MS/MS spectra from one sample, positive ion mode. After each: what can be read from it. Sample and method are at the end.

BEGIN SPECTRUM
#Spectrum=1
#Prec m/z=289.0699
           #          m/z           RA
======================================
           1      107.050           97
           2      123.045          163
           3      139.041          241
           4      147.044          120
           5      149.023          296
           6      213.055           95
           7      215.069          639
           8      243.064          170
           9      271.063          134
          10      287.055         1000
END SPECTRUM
Likely formula C15H12O6 ([M+H]+, ion C15H13O6+). Observed at 3.2 min.

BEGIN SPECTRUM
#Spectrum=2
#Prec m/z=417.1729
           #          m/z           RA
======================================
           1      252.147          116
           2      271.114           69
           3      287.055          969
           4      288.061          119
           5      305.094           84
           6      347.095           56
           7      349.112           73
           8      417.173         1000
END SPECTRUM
Unknown. Observed at 3.2 min.

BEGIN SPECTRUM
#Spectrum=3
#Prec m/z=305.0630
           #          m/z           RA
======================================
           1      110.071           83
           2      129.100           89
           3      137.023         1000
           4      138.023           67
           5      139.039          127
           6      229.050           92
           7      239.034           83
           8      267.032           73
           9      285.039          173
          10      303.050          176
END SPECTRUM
Small ions: 139.039 C7H7O3+, 110.071 C5H8N3+. Observed at 3.2 min.

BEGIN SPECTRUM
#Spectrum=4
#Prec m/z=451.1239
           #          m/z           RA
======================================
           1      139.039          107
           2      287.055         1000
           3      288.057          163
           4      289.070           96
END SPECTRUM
Likely formula C21H22O11 ([M+H]+, ion C21H23O11+). Class: Flavonoids. Observed at 3.2 min.
Chance of each structure for C21H22O11 [M+H]+: Astilbin, CC1OC(OC2C(=O)c3c(O)cc(O)cc3OC2c2ccc(O)c(O)c2)C(O)C(O)C1O 0.10; OCC1OC(OC2=Cc3c(O)cc(O)cc3OC2c2ccc(O)c(O)c2)C(O)C(O)C1O 0.04; not listed 0.86
Assigned peaks: m/z 139.039 C7H7O3+; m/z 287.055 C15H11O6+ (loss of C6H12O5)

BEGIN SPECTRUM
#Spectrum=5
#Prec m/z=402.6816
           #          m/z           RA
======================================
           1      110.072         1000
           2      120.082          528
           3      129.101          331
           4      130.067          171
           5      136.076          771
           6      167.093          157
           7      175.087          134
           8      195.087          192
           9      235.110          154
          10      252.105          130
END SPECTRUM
Small ions: 136.076 C8H10NO+, 110.072 C5H8N3+. Possible markers: 136.076 (tyrosine immonium), 110.072 (histidine immonium). Observed at 3.3 min.

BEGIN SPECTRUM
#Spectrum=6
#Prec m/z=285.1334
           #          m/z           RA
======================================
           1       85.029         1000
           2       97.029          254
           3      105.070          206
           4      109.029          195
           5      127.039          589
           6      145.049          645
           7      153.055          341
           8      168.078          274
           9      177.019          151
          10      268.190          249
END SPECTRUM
[M+H]+ of C14H20O6; a weak lead is Phenylethyl 2-Glucoside, OCC1OC(OCCc2ccccc2)C(O)C(O)C1O or something close to it. Observed at 3.3 min.
Chance of each structure for C14H20O6 [M+H]+: Phenylethyl 2-Glucoside, OCC1OC(OCCc2ccccc2)C(O)C(O)C1O 0.37; OCC(O)C1OC(OCCc2ccccc2)C(O)C1O 0.05; not listed 0.58
Assigned peaks: m/z 85.029 C4H5O2+; m/z 97.029 C5H5O2+ (loss of C9H16O4); m/z 105.070 C8H9+ (loss of C6H12O6); m/z 109.029 C6H5O2+ (loss of C8H16O4); m/z 127.039 C6H7O3+ (loss of C8H14O3); m/z 145.049 C6H9O4+ (loss of C8H12O2); m/z 153.055 C8H9O3+ (loss of C6H12O3); m/z 168.078 C9H12O3+•

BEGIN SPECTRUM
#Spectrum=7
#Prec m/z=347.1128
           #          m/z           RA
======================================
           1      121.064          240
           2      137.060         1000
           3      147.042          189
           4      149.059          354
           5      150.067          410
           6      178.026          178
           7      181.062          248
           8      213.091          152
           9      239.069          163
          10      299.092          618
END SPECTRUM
The ion is C18H19O7+. Observed at 3.4 min.
Chance of each structure: guaiacylglycerol-beta-vanillic acid ether, COc1cc(C(O)C(CO)Oc2ccc(C(=O)O)cc2OC)ccc1O as [M+H-H2O]+ 0.27; COc1cc(C2Oc3cc(C=O)cc(OC)c3OC2CO)ccc1O as [M+H]+ 0.05; COc1cc(C2Oc3c(OC)cc(C(=O)O)cc3C2CO)ccc1O as [M+H]+ 0.05; not listed 0.63
Assigned peaks: m/z 121.064 C8H9O+; m/z 137.060 C8H9O2+; m/z 149.059 C9H9O2+ (loss of C9H10O5); m/z 150.067 C9H10O2+•; m/z 178.026 C9H6O4+•; m/z 213.091 C14H13O2+ (loss of C4H6O5); m/z 299.092 C17H15O5+ (loss of CH4O2)

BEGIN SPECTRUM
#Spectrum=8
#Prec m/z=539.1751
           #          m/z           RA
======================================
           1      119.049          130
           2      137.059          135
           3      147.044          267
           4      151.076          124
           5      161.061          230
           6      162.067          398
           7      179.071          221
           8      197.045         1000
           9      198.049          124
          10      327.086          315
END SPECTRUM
Tentative composition C25H31O13+. Observed at 3.5 min.
Assigned peaks: m/z 119.049 C8H7O+; m/z 137.059 C8H9O2+; m/z 147.044 C9H7O2+; m/z 151.076 C9H11O2+; m/z 161.061 C10H9O2+; m/z 162.067 C10H10O2+•; m/z 179.071 C10H11O3+; m/z 197.045 C9H9O5+; m/z 327.086 C18H15O6+

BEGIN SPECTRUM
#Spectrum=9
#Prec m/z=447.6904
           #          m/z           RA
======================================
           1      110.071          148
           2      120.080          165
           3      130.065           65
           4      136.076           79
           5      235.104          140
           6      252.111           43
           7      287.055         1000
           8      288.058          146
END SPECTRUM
Small ions: 136.076 C8H10NO+, 130.065 C9H8N+, 110.071 C5H8N3+. Observed at 3.5 min.

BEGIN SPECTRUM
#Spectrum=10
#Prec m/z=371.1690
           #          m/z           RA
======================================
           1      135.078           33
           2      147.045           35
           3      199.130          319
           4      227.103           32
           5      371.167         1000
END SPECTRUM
Tentative composition C16H28NaO8+. A better scan would help confirm this. Observed at 3.6 min.
Assigned peaks: m/z 135.078 C7H12NaO+; m/z 147.045 C9H7O2+; m/z 199.130 C9H20NaO3+ (loss of C7H8O5); m/z 371.167 C16H28NaO8+ (precursor)

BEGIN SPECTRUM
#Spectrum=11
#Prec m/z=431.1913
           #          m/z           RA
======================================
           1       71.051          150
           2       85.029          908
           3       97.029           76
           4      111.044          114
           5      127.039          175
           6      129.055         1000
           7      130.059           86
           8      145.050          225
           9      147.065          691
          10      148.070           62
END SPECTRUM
[M+H]+ of C20H30O10; a weak lead is 2-Phenylethyl D-rutinoside, CC1OC(OCC2OC(OCCc3ccccc3)C(O)C(O)C2O)C(O)C(O)C1O or something close to it. Class: Organooxygen compounds. Observed at 3.6 min.
Chance of each structure for C20H30O10 [M+H]+: 2-Phenylethyl D-rutinoside, CC1OC(OCC2OC(OCCc3ccccc3)C(O)C(O)C2O)C(O)C(O)C1O 0.18; not listed 0.82
Assigned peaks: m/z 85.029 C4H5O2+; m/z 97.029 C5H5O2+; m/z 111.044 C6H7O2+; m/z 127.039 C6H7O3+; m/z 129.055 C6H9O3+; m/z 145.050 C6H9O4+; m/z 147.065 C6H11O4+

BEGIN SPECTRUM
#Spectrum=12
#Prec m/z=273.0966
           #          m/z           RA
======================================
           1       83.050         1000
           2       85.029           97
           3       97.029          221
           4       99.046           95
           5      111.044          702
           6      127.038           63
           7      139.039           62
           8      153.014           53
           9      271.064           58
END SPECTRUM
Losses from the precursor: C6H10O5 to 111.044. Small ions: 139.039 C7H7O3+, 111.044 C6H7O2+, 97.029 C5H5O2+, 85.029 C4H5O2+. Observed at 3.6 min.

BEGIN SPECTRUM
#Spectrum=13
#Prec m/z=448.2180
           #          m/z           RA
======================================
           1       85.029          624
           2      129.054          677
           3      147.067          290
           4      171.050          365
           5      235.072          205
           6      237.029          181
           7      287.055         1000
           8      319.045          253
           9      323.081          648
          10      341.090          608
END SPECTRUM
The ion is C20H34NO10+. Much of the strong signal is not assigned to this ion. Observed at 3.6 min.

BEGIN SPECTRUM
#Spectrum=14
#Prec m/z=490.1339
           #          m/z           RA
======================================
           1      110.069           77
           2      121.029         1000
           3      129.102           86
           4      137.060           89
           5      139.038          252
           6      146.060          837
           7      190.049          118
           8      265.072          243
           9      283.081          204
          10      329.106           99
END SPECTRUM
Unknown. Observed at 3.7 min.

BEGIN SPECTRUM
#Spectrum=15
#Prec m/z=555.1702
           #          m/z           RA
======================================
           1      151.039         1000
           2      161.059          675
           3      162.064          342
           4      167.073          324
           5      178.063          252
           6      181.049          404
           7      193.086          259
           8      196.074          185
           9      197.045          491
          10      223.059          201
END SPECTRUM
Not annotated. Observed at 3.7 min.

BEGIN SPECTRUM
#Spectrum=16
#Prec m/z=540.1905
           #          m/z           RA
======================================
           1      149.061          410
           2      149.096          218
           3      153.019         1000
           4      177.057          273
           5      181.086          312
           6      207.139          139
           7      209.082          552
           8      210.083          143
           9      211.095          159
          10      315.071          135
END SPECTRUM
Small ions: 149.096 C10H13O+. Observed at 3.7 min.

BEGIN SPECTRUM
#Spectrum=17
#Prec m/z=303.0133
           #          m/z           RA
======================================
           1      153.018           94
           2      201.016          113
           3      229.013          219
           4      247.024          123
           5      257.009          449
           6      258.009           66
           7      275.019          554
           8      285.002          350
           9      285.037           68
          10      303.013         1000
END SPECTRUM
[M+H]+ of C14H6O8, probably Ellagic acid, O=c1oc2c(O)c(O)cc3c(=O)oc4c(O)c(O)cc1c4c23. Observed at 3.7 min.
Chance of each structure for C14H6O8 [M+H]+: Ellagic acid, O=c1oc2c(O)c(O)cc3c(=O)oc4c(O)c(O)cc1c4c23 0.80; not listed 0.20
Assigned peaks: m/z 247.024 C12H7O6+ (loss of C2O2); m/z 275.019 C13H7O7+ (loss of CO); m/z 303.013 C14H7O8+ (precursor)

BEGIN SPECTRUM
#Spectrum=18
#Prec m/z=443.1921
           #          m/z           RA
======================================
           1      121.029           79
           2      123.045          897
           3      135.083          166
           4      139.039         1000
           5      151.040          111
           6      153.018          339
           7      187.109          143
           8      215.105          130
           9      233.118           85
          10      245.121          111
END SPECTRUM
Small ions: 139.039 C7H7O3+, 123.045 C7H7O2+. Observed at 3.8 min.

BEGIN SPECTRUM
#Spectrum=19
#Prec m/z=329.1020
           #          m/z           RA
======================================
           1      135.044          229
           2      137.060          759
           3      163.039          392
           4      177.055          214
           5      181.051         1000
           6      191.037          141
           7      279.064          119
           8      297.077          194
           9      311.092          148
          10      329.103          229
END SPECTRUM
Likely formula C18H16O6 ([M+H]+, ion C18H17O6+). Observed at 3.8 min.
Assigned peaks: m/z 135.044 C8H7O2+ (loss of C10H10O4); m/z 137.060 C8H9O2+ (loss of C10H8O4); m/z 163.039 C9H7O3+ (loss of C9H10O3); m/z 177.055 C10H9O3+ (loss of C8H8O3); m/z 279.064 C17H11O4+ (loss of CH6O2); m/z 297.077 C17H13O5+ (loss of CH4O); m/z 311.092 C18H15O5+ (loss of H2O); m/z 329.103 C18H17O6+ (precursor)

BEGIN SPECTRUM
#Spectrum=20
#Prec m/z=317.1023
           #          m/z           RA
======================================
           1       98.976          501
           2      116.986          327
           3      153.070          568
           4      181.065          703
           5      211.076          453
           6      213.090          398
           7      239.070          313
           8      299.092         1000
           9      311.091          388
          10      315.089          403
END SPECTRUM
Likely formula C17H16O6 ([M+H]+, ion C17H17O6+). Observed at 3.8 min.
Assigned peaks: m/z 153.070 C12H9+ (loss of C5H8O6); m/z 181.065 C13H9O+ (loss of C4H8O5); m/z 211.076 C14H11O2+ (loss of C3H6O4); m/z 239.070 C15H11O3+ (loss of C2H6O3); m/z 299.092 C17H15O5+ (loss of H2O)

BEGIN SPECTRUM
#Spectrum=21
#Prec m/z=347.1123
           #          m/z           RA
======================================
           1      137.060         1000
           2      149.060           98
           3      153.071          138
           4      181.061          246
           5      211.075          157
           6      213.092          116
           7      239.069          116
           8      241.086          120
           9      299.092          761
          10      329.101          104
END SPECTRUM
Likely formula C18H18O7 ([M+H]+, ion C18H19O7+). Observed at 3.8 min.
Chance of each structure for C18H18O7 [M+H]+: COc1cc(C2Oc3c(OC)cc(C(=O)O)cc3C2CO)ccc1O 0.53; not listed 0.47
Assigned peaks: m/z 137.060 C8H9O2+; m/z 149.060 C9H9O2+ (loss of C9H10O5); m/z 153.071 C12H9+ (loss of C6H10O7); m/z 211.075 C14H11O2+ (loss of C4H8O5); m/z 213.092 C14H13O2+ (loss of C4H6O5); m/z 241.086 C15H13O3+ (loss of C3H6O4); m/z 299.092 C17H15O5+ (loss of CH4O2)

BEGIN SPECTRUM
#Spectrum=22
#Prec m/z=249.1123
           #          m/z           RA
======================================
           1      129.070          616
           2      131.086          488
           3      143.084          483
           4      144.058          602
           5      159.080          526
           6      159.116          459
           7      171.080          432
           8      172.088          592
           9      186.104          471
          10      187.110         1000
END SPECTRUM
Tentative composition C14H17O4+. Observed at 3.8 min.
Assigned peaks: m/z 129.070 C10H9+ (loss of C4H8O4); m/z 131.086 C10H11+ (loss of C4H6O4); m/z 144.058 C10H8O+•; m/z 159.080 C11H11O+ (loss of C3H6O3); m/z 159.116 C12H15+ (loss of C2H2O4); m/z 171.080 C12H11O+ (loss of C2H6O3); m/z 172.088 C12H12O+•; m/z 186.104 C13H14O+•

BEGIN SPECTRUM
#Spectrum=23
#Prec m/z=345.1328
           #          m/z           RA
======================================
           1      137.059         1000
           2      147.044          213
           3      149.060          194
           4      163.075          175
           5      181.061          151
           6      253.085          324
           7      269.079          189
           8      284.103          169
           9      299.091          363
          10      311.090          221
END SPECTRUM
Tentative composition C19H21O6+. Observed at 3.9 min.
Assigned peaks: m/z 137.059 C8H9O2+; m/z 147.044 C9H7O2+ (loss of C10H14O4); m/z 149.060 C9H9O2+ (loss of C10H12O4); m/z 163.075 C10H11O2+ (loss of C9H10O4); m/z 253.085 C16H13O3+ (loss of C3H8O3); m/z 284.103 C17H16O4+•; m/z 299.091 C17H15O5+ (loss of C2H6O)

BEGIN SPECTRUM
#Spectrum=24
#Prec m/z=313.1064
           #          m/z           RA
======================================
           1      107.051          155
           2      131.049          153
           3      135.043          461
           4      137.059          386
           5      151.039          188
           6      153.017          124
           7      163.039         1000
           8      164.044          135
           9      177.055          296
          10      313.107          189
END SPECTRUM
Likely formula C18H16O5 ([M+H]+, ion C18H17O5+). Observed at 3.9 min.
Assigned peaks: m/z 131.049 C9H7O+ (loss of C9H10O4); m/z 135.043 C8H7O2+ (loss of C10H10O3); m/z 151.039 C8H7O3+ (loss of C10H10O2); m/z 163.039 C9H7O3+ (loss of C9H10O2); m/z 177.055 C10H9O3+ (loss of C8H8O2); m/z 313.107 C18H17O5+ (precursor)

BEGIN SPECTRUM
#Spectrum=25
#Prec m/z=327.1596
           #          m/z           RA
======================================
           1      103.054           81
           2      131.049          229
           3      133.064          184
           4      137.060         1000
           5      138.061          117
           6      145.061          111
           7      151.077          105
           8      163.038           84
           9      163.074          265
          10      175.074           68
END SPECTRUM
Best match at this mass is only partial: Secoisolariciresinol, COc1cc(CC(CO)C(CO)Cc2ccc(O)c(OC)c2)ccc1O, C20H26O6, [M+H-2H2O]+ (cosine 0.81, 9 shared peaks). Small ions: 137.060 C8H9O2+. Observed at 3.9 min.

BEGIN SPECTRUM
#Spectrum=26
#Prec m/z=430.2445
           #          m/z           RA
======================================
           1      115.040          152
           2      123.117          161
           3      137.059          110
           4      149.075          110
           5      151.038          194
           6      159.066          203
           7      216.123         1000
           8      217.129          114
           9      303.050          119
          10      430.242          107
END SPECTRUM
Small ions: 123.117 C9H15+. Observed at 3.9 min.

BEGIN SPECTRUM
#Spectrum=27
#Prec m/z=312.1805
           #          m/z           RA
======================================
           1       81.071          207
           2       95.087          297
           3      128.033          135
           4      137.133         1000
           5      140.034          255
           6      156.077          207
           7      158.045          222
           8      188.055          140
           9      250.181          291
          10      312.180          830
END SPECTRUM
Likely formula C16H25NO5 ([M+H]+, ion C16H26NO5+). Observed at 4.3 min.
Assigned peaks: m/z 81.071 C6H9+; m/z 128.033 C5H6NO3+ (loss of C11H20O2); m/z 137.133 C10H17+ (loss of C6H9NO5); m/z 140.034 C6H6NO3+ (loss of C10H20O2); m/z 158.045 C6H8NO4+ (loss of C10H18O); m/z 188.055 C7H10NO5+ (loss of C9H16); m/z 250.181 C15H24NO2+ (loss of CH2O3); m/z 312.180 C16H26NO5+ (precursor)

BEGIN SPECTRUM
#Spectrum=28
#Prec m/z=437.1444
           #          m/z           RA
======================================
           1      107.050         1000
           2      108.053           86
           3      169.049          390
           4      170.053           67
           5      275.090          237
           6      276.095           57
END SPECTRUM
Likely Phloridzin, O=C(CCc1ccc(O)cc1)c1c(O)cc(O)cc1OC1OC(CO)C(O)C(O)C1O or a close isomer (C21H24O10, [M+H]+). Class: Flavonoids. Observed at 4.3 min.
Chance of each structure for C21H24O10 [M+H]+: Phloridzin, O=C(CCc1ccc(O)cc1)c1c(O)cc(O)cc1OC1OC(CO)C(O)C(O)C1O 0.77; Trilobatin, O=C(CCc1ccc(O)cc1)c1c(O)cc(OC2OC(CO)C(O)C(O)C2O)cc1O 0.08; not listed 0.15
Assigned peaks: m/z 107.050 C7H7O+; m/z 169.049 C8H9O4+; m/z 275.090 C15H15O5+ (loss of C6H10O5)

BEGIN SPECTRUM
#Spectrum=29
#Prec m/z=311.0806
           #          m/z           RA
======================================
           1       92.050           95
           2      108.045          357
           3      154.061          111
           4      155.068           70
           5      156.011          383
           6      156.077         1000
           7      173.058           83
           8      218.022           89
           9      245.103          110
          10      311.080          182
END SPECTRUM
[M+H]+ of C12H14N4O4S, probably Sulfadimethoxine, COc1cc(NS(=O)(=O)c2ccc(N)cc2)nc(OC)n1. Class: Benzene and substituted derivatives. Observed at 4.4 min.
Chance of each structure for C12H14N4O4S [M+H]+: Sulfadimethoxine, COc1cc(NS(=O)(=O)c2ccc(N)cc2)nc(OC)n1 0.79; sulphamoprine, COc1cc(OC)nc(NS(=O)(=O)c2ccc(N)cc2)n1 0.09; Sulfadoxine, COc1ncnc(NS(=O)(=O)c2ccc(N)cc2)c1OC 0.05; not listed 0.07
Assigned peaks: m/z 92.050 C6H6N+; m/z 108.045 C6H6NO+; m/z 154.061 C6H8N3O2+ (loss of C6H7NO2S); m/z 156.011 C6H6NO2S+ (loss of C6H9N3O2); m/z 156.077 C6H10N3O2+ (loss of C6H5NO2S); m/z 218.022 C6H8N3O4S+ (loss of C6H7N); m/z 245.103 C12H13N4O2+ (loss of H2O2S); m/z 311.080 C12H15N4O4S+ (precursor)

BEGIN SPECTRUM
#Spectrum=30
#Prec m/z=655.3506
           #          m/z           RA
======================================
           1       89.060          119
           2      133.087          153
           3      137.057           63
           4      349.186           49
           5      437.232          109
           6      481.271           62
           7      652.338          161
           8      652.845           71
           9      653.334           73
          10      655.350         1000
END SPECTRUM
Small ions: 133.087 C6H13O3+, 89.060 C4H9O2+. Possible markers: 133.087 (polyethylene glycol unit), 89.060 (polyethylene glycol unit). Observed at 4.4 min.

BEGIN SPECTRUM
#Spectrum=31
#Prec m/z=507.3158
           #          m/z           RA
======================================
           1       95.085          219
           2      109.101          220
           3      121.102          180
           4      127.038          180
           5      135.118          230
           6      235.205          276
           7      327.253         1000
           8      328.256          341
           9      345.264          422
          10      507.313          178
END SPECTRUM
Tentative composition C25H47O10+. Observed at 4.6 min.
Assigned peaks: m/z 95.085 C7H11+; m/z 109.101 C8H13+; m/z 121.102 C9H13+; m/z 135.118 C10H15+; m/z 235.205 C16H27O+; m/z 327.253 C19H35O4+ (loss of C6H12O6); m/z 345.264 C19H37O5+ (loss of C6H10O5); m/z 507.313 C25H47O10+ (precursor)

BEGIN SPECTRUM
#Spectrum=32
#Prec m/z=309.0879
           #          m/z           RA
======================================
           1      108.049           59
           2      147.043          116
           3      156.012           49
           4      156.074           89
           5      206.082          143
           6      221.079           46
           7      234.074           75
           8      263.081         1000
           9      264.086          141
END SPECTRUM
Likely formula C17H12N2O4 ([M+H]+, ion C17H13N2O4+). A better scan would help confirm this. Observed at 4.6 min.
Chance of each structure for C17H12N2O4 [M+H]+: Flazin, O=C(O)c1cc2c([nH]c3ccccc32)c(-c2ccc(CO)o2)n1 0.43; O=C1c2ncccc2-c2[nH]c(=O)c3cc(CO)c(CO)cc3c21 0.06; Chaetominedione, O=c1[nH]c(O)c2cc3ccccc3nc2c1-c1ccc(CO)o1 0.03; not listed 0.48
Assigned peaks: m/z 263.081 C16H11N2O2+ (loss of CH2O2)

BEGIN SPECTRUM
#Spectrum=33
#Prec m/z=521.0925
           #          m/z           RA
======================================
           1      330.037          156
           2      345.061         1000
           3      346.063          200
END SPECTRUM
[M+H]+ of C23H20O14; a weak lead is COc1c(-c2ccc(OC3OC(C(=O)O)C(O)C(O)C3O)c(O)c2)oc2cc3c(c(O)c2c1=O)OCO3 or something close to it. Class: Flavonoids. Observed at 4.6 min.
Chance of each structure for C23H20O14 [M+H]+: COc1c(-c2ccc(OC3OC(C(=O)O)C(O)C(O)C3O)c(O)c2)oc2cc3c(c(O)c2c1=O)OCO3 0.24; not listed 0.76
Assigned peaks: m/z 330.037 C16H10O8+•; m/z 345.061 C17H13O8+ (loss of C6H8O6)

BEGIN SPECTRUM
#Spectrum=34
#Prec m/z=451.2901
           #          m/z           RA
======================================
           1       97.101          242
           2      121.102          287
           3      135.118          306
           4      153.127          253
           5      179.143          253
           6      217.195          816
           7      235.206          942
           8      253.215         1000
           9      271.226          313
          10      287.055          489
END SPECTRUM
Likely formula C22H42O9 ([M+H]+, ion C22H43O9+). Observed at 4.8 min.
Assigned peaks: m/z 97.101 C7H13+; m/z 121.102 C9H13+; m/z 135.118 C10H15+; m/z 153.127 C10H17O+; m/z 179.143 C12H19O+; m/z 217.195 C16H25+; m/z 235.206 C16H27O+; m/z 271.226 C16H31O3+ (loss of C6H12O6)

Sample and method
Source given for the study: food metagenome
Instrument: maXis
Run details: material: Pomegranate_raw; method: C18 RP-UHPLC, positive mode LC-MS/MS, Bruker maXis Impact; food description: pomegranite; extract: ethanol
Project: GFOP - Food - Plate22 grain complex
Accession: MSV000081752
